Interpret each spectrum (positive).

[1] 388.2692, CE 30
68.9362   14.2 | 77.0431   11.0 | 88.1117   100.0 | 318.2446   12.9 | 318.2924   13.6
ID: Tentative composition C20H38NO6+. This scan alone may not settle the call. The spectrum may be mixed. Retention time: 1119 s.
Fragment ions: 88.1117: C5H14N+

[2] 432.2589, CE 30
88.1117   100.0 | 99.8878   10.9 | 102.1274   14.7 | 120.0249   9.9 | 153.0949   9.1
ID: Small ions: 102.1274 C6H16N+, 88.1117 C5H14N+. The spectrum may be mixed. Retention time: 1119 s.

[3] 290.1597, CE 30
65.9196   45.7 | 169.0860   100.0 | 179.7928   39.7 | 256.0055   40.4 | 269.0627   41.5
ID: Tentative composition C13H24NO6+. The spectrum may be mixed. Retention time: 1119 s.

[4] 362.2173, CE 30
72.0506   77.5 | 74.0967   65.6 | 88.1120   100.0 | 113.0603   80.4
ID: Tentative composition C17H32NO7+. Retention time: 1120 s.
Fragment ions: 113.0603: C6H9O2+ | 88.1120: C5H14N+ | 74.0967: C4H12N+

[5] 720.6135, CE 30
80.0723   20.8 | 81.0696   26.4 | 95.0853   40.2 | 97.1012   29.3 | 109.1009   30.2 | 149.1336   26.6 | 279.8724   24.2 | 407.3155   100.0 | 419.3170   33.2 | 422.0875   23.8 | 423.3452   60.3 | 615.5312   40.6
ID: C44H82NO6+; most likely C44H78O6 as [M+NH4]+. No structure assigned. Class: Glycerolipids. Retention time: 1120 s.
Fragment ions: 423.3452: C26H47O4+ | 407.3155: C25H43O4+ | 109.1009: C8H13+ | 97.1012: C7H13+ | 95.0853: C7H11+ | 81.0696: C6H9+

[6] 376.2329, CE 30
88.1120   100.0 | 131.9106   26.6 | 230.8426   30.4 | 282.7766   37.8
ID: Tentative composition C18H34NO7+. This scan alone may not settle the call. Retention time: 1120 s.
Fragment ions: 88.1120: C5H14N+

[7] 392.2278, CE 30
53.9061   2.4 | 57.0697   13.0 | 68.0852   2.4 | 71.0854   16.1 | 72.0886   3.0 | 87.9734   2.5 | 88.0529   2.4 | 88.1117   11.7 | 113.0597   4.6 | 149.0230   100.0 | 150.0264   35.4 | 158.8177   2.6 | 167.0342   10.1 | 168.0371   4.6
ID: Tentative composition C18H34NO8+. Another ion of the same compound would help confirm this. The spectrum may be mixed. Retention time: 1120 s.
Fragment ions: 167.0342: C8H7O4+ | 149.0230: C8H5O3+ | 113.0597: C6H9O2+ | 88.1117: C5H14N+ | 71.0854: C5H11+ | 57.0697: C4H9+

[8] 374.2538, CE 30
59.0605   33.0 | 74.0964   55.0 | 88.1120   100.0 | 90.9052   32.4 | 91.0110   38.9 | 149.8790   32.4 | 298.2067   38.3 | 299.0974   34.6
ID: Tentative composition C19H36NO6+. This scan alone may not settle the call. Much of the strong signal is not assigned to this ion. The spectrum may be mixed. Retention time: 1120 s.

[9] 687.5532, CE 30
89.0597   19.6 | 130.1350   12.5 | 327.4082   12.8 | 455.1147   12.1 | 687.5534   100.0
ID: Tentative composition C41H76NaO6+. Retention time: 1121 s.

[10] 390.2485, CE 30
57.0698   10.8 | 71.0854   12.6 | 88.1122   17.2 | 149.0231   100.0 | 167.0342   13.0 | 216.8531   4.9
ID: Tentative composition C19H36NO7+. Another ion of the same compound would help confirm this. Retention time: 1121 s.
Fragment ions: 167.0342: C8H7O4+ | 149.0231: C8H5O3+ | 88.1122: C5H14N+ | 71.0854: C5H11+ | 57.0698: C4H9+

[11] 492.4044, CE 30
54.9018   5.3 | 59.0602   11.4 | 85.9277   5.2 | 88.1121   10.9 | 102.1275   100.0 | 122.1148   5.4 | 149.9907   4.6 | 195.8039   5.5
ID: Tentative composition C30H54NO4+. Retention time: 1121 s.
Fragment ions: 102.1275: C6H16N+ | 88.1121: C5H14N+

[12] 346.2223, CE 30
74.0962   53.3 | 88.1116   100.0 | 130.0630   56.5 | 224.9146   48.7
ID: Tentative composition C17H32NO6+. This scan alone may not settle the call. Retention time: 1121 s.
Fragment ions: 88.1116: C5H14N+ | 74.0962: C4H12N+

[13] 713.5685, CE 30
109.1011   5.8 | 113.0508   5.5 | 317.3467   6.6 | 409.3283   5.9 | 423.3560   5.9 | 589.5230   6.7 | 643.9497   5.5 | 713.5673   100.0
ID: Ion formula C43H78NaO6+; adduct and structure open. Another ion of the same compound would help confirm this. Retention time: 1121 s.

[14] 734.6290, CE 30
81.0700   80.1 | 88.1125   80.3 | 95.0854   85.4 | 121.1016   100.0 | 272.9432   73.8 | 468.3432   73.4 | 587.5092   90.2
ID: Tentative composition C45H84NO6+. Retention time: 1122 s.
Fragment ions: 468.3432: C27H48O6+• | 121.1016: C9H13+ | 95.0854: C7H11+ | 81.0700: C6H9+

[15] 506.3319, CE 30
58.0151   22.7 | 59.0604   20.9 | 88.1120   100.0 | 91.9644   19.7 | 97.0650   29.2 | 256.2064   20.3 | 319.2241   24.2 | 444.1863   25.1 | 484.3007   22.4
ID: Small ions: 97.0650 C6H9O+, 88.1120 C5H14N+, 59.0604 C2H7N2+. The spectrum may be mixed. Retention time: 1122 s.

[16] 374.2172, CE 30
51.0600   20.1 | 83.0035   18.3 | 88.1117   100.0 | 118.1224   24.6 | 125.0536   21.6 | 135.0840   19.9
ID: Tentative composition C18H32NO7+. This scan alone may not settle the call. The spectrum may be mixed. Retention time: 1122 s.
Fragment ions: 118.1224: C6H16NO+ | 88.1117: C5H14N+

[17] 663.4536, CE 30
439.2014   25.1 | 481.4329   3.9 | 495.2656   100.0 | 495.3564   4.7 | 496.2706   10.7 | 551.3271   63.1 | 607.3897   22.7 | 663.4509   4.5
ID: Likely Tris(2,4-di-tert-butylphenyl)phosphate, CC(C)(C)c1ccc(OP(=O)(Oc2ccc(C(C)(C)C)cc2C(C)(C)C)Oc2ccc(C(C)(C)C)cc2C(C)(C)C)c(C(C)(C)C)c1 (C42H63O4P, [M+H]+). Class: Organic phosphoric acids and derivatives. Retention time: 1122 s.
Fragment ions: 663.4509: precursor | 607.3897: C38H56O4P+ | 551.3271: C34H48O4P+ | 495.2656: C30H40O4P+ | 439.2014: C26H32O4P+
Structure candidates for C42H63O4P [M+H]+, most likely first: Tris(2,4-di-tert-butylphenyl)phosphate, CC(C)(C)c1ccc(OP(=O)(Oc2ccc(C(C)(C)C)cc2C(C)(C)C)Oc2ccc(C(C)(C)C)cc2C(C)(C)C)c(C(C)(C)C)c1: 0.82 | not listed: 0.18

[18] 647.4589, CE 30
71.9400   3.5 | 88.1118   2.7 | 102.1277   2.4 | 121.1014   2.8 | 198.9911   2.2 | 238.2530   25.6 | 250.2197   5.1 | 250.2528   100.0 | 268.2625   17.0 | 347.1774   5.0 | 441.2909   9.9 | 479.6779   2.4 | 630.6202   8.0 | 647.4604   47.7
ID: Tentative composition C42H64O3P+. This scan alone may not settle the call. Much of the strong signal is not assigned to this ion. Retention time: 1123 s.

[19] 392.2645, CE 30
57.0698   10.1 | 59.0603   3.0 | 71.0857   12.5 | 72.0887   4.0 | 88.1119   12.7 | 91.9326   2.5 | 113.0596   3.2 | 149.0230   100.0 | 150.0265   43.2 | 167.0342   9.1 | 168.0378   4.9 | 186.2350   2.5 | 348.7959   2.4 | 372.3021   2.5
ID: Tentative composition C19H38NO7+. Another ion of the same compound would help confirm this. The spectrum may be mixed. Retention time: 1123 s.
Fragment ions: 167.0342: C8H7O4+ | 149.0230: C8H5O3+ | 88.1119: C5H14N+ | 71.0857: C5H11+ | 57.0698: C4H9+

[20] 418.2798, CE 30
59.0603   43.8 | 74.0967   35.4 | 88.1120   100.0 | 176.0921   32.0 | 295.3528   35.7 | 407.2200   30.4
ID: Tentative composition C21H40NO7+. This scan alone may not settle the call. Retention time: 1123 s.
Fragment ions: 176.0921: C7H14NO4+ | 88.1120: C5H14N+ | 74.0967: C4H12N+

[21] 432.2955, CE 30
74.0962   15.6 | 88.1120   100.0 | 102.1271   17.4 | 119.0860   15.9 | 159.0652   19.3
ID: Tentative composition C22H42NO7+. The spectrum may be mixed. Retention time: 1123 s.
Fragment ions: 159.0652: C7H11O4+ | 119.0860: C9H11+ | 102.1271: C6H16N+ | 88.1120: C5H14N+ | 74.0962: C4H12N+
Structure candidates for C22H38O7 [M+NH4]+, most likely first: Ascorbyl palmitate, CCCCCCCCCCCCCCCC(=O)OCC(O)C1OC(=O)C(O)=C1O: 0.14 | not listed: 0.86

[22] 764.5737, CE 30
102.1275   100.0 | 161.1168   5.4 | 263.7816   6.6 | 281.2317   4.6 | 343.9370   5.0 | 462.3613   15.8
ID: Small ions: 161.1168 C8H17O3+, 102.1275 C6H16N+. Retention time: 1123 s.

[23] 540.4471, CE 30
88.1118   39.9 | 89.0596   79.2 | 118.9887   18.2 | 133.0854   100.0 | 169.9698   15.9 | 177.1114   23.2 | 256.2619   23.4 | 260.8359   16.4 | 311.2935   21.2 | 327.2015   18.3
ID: Tentative composition C28H62NO8+. Class: Organooxygen compounds. Retention time: 1123 s.
Fragment ions: 327.2015: C14H31O8+

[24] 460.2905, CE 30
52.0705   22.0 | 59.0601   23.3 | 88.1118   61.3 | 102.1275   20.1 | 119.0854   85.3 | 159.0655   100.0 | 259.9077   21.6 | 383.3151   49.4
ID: Small ions: 119.0854 C9H11+, 102.1275 C6H16N+, 88.1118 C5H14N+, 59.0601 C2H7N2+. The spectrum may be mixed. Retention time: 1123 s.

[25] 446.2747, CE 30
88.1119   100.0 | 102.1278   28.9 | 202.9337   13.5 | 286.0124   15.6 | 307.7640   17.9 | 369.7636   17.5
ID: Small ions: 102.1278 C6H16N+, 88.1119 C5H14N+. Ranked ion formulas (unconfirmed): C22H40NO8+ 0.39. The spectrum may be mixed. Retention time: 1123 s.

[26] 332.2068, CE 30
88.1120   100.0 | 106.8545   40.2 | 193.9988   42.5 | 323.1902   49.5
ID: Tentative composition C16H30NO6+. Another ion of the same compound would help confirm this. Much of the strong signal is not assigned to this ion. Retention time: 1123 s.

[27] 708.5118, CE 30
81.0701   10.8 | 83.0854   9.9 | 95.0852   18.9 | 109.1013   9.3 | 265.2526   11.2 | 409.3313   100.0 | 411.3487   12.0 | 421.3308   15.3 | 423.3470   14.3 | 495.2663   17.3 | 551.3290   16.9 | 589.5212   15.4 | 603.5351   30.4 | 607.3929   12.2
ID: Small ions: 109.1013 C8H13+, 95.0852 C7H11+, 83.0854 C6H11+, 81.0701 C6H9+. The spectrum may be mixed. Retention time: 1123 s.

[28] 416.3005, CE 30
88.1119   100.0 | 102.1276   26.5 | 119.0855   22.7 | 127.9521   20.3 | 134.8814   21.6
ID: Tentative composition C22H42NO6+. This scan alone may not settle the call. The spectrum may be mixed. Retention time: 1124 s.
Fragment ions: 119.0855: C9H11+ | 102.1276: C6H16N+ | 88.1119: C5H14N+

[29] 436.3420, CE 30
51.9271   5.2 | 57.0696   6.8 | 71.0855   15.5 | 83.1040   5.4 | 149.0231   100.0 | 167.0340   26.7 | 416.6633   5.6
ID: C26H46NO4+; most likely C26H42O4 as [M+NH4]+. No structure assigned. Class: Benzene and substituted derivatives. Retention time: 1124 s.
Fragment ions: 167.0340: C8H7O4+ | 149.0231: C8H5O3+ | 71.0855: C5H11+ | 57.0696: C4H9+
Structure candidates for C26H42O4 [M+NH4]+, most likely first: Dinonyl phthalate, CCCCCCCCCOC(=O)c1ccccc1C(=O)OCCCCCCCCC: 0.11 | Octyl decyl phthalate, CCCCCCCCCCOC(=O)c1ccccc1C(=O)OCCCCCCCC: 0.05 | 1-O-heptyl 2-O-undecyl benzene-1,2-dicarboxylate, CCCCCCCCCCCOC(=O)c1ccccc1C(=O)OCCCCCCC: 0.04 | bis(2-ethylheptyl) benzene-1,2-dicarboxylate, CCCCCC(CC)COC(=O)c1ccccc1C(=O)OCC(CC)CCCCC: 0.03 | not listed: 0.77

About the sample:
Organism or sample type: Caenorhabditis elegans
Mass spectrometer: Thermo Orbitrap ID-X Tribrid
Medium: NGM plates with OP50, 51 mM NaCl
Genotype: wild type
Time: day 1 adult
Method: positive mode lipidomics, C18
Material: whole worms (day 1 adults)
Sample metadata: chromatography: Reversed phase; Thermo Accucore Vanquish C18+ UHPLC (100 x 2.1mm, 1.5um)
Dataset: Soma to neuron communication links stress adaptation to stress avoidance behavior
